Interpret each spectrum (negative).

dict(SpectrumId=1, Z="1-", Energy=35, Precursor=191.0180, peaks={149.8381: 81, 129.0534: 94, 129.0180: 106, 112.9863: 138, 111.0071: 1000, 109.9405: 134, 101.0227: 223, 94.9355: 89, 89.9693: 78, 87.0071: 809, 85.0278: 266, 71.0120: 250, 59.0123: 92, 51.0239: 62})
Ion formula C6H7O7-; adduct and structure open. Much of the strong signal is not assigned to this ion. It comes off at 7.0 min.

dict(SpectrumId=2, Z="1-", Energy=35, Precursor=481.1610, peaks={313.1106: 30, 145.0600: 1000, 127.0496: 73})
Probably not a sample metabolite as such: magnesium adduct ion, MgC15H29N4O12-. It comes off at 7.5 min.

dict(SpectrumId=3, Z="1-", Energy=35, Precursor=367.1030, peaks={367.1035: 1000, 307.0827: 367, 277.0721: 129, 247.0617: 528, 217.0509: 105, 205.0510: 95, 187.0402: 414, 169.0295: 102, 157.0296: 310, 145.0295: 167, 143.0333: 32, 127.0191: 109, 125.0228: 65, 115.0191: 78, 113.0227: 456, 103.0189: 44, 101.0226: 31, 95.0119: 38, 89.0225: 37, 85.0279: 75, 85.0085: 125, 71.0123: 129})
Losses from the precursor: C2H4O2 to 307.0827, C6H10O5 to 205.0510, C6H12O6 to 187.0402. It comes off at 6.8 min.

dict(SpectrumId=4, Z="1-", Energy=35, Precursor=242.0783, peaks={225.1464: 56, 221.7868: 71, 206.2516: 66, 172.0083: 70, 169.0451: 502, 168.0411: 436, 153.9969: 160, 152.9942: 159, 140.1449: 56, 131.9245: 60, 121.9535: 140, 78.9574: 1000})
Small ions: 168.0411 C6H6N3O3-. It comes off at 7.0 min.

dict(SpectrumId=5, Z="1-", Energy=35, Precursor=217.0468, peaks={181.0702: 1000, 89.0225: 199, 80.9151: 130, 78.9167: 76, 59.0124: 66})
Ion formula C6H14ClO6-; adduct and structure open. It comes off at 6.5 min.

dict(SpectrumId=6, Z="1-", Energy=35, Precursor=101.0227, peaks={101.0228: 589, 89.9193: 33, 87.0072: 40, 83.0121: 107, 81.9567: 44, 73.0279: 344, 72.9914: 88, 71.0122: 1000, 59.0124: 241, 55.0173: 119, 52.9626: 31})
Losses from the precursor: CO to 73.0279, CH2O to 71.0122, C2H2O to 59.0124, CH2O2 to 55.0173. It comes off at 6.8 min.

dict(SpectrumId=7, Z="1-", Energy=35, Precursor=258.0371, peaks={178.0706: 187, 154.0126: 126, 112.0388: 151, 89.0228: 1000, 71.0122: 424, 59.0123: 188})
Ranked ion formulas (unconfirmed): C9H12N3O2S2- 0.58. Top candidate: [M-H]- of C9H13N3O2S2. It comes off at 6.7 min.

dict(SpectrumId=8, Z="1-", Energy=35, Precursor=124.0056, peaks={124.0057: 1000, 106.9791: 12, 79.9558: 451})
Reads as inorganic or metal-containing ion. It comes off at 7.0 min.

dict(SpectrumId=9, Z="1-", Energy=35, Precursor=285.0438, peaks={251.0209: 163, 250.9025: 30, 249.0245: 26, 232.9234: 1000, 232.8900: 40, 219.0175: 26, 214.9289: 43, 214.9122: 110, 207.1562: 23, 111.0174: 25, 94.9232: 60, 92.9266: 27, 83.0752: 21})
Reads as inorganic or metal-containing ion. It comes off at 6.6 min.

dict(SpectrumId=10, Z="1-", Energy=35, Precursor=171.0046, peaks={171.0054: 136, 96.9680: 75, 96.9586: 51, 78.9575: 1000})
Likely formula C3H9O6P ([M-H]-, ion C3H8O6P-). Much of the strong signal is not assigned to this ion. It comes off at 7.1 min.

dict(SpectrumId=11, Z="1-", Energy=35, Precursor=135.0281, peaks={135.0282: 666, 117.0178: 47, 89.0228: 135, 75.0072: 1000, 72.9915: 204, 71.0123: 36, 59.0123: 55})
Losses from the precursor: CH2O2 to 89.0228, C2H4O2 to 75.0072. It comes off at 6.5 min.

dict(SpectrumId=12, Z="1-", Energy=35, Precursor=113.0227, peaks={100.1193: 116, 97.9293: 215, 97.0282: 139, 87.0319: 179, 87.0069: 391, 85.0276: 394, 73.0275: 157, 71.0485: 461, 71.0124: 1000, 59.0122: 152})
Losses from the precursor: CO to 85.0276, C2H2O to 71.0124. It comes off at 7.2 min.

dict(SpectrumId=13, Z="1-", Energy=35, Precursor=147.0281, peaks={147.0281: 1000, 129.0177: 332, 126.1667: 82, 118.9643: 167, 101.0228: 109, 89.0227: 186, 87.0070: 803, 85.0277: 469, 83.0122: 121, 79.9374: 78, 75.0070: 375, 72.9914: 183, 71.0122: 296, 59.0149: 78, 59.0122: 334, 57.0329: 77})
Losses from the precursor: H2O to 129.0177, CH2O2 to 101.0228, C2H4O2 to 87.0070, CH2O2 + H2O to 83.0122. It comes off at 6.9 min.

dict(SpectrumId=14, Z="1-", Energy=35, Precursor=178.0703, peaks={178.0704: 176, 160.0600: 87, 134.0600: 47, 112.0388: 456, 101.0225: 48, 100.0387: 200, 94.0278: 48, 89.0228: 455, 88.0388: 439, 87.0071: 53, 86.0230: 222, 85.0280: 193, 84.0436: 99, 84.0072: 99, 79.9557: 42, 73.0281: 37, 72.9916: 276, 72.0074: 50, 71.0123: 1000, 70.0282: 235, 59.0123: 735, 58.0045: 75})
Ion formula probably C6H12NO5-. This spectrum alone may not be enough to confirm it. Much of the strong signal is not assigned to this ion. It comes off at 6.6 min.

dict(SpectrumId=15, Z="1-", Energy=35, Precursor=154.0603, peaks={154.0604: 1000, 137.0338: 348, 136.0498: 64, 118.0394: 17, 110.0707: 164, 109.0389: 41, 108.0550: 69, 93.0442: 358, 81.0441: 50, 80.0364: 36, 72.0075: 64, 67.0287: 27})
Losses from the precursor: NH3 to 137.0338, H2O to 136.0498, CO2 to 110.0707, CH2O2 to 108.0550. It comes off at 7.0 min.

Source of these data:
Organism or sample type: Homo sapiens
Instrument: Thermo Q Exactive Orbitrap
Preparation in this study: Cells rinsed in ice-cold ammonium acetate, extracted with 80% methanol, dried, resuspended in water/acetonitrile; ZIC-pHILIC HILIC column, Q-Exactive, polarity switching, MS1 resolution 70,000.
Material: primary NK cells from blood
Time: day 3
Treatment: IL-2 and IL-15 stimulation
Title: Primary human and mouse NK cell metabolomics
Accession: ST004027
